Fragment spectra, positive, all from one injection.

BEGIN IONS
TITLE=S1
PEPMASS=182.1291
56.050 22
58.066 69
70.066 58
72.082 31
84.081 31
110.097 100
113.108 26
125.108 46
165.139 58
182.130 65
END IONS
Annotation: [M+H]+ of C9H15N3O; best candidate, uncertain: Azepexole, CCN1CCc2nc(N)oc2CC1. Estimated probability 0.55. The spectrum may be mixed. RT = 1145 s Collision energy 40.
Structure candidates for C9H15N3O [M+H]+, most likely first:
  Azepexole, CCN1CCc2nc(N)oc2CC1, p=0.55
  other, p=0.45
Peak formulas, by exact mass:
  m/z 56.050 C3H6N+ loss of C6H10N2O
  m/z 58.066 C3H8N+ loss of C6H8N2O
  m/z 70.066 C4H8N+ loss of C5H8N2O
  m/z 72.082 C4H10N+ loss of C5H6N2O
  m/z 84.081 C5H10N+ loss of C4H6N2O
  m/z 110.097 C7H12N+ loss of C2H4N2O
  m/z 113.108 C6H13N2+ loss of C3H3NO
  m/z 125.108 C7H13N2+ loss of C2H3NO
  m/z 182.130 C9H16N3O+ (precursor)

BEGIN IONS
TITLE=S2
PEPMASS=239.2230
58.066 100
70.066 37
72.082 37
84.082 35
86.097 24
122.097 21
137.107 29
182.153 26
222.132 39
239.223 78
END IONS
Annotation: Fragments with one fitting formula: 137.107 C8H13N2+, 86.097 C5H12N+, 84.082 C5H10N+, 72.082 C4H10N+, 70.066 C4H8N+, 58.066 C3H8N+. Often a marker: 86.097 (leucine or isoleucine immonium), 84.082 (lysine or pipecolate immonium), 70.066 (proline immonium); isomers are possible. Formula: undetermined. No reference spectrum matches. The spectrum may be mixed. RT = 1145 s Collision energy 40.

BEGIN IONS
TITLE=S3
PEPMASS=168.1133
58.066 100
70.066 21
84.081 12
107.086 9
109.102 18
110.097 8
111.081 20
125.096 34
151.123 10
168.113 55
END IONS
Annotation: Best ion formula, uncertain: C8H14N3O+. Estimated probability 0.79. The spectrum may be mixed. RT = 1145 s Collision energy 40.
Peak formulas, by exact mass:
  m/z 58.066 C3H8N+ loss of C5H6N2O
  m/z 70.066 C4H8N+ loss of C4H6N2O
  m/z 84.081 C5H10N+ loss of C3H4N2O
  m/z 110.097 C7H12N+ loss of CH2N2O
  m/z 111.081 C7H11O+ loss of CH3N3
  m/z 168.113 C8H14N3O+ (precursor)

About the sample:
Organism or sample type: Mus musculus
Mass spectrometer: Thermo Q Exactive Plus Orbitrap
Run details: genotype: hepatocyte-specific Fgf21 knockout (Alb-Cre); time: 8 weeks post-surgery; treatment: transverse aortic constriction; method: positive ion mode, reversed phase C18; material: heart; surgery: TAC
Data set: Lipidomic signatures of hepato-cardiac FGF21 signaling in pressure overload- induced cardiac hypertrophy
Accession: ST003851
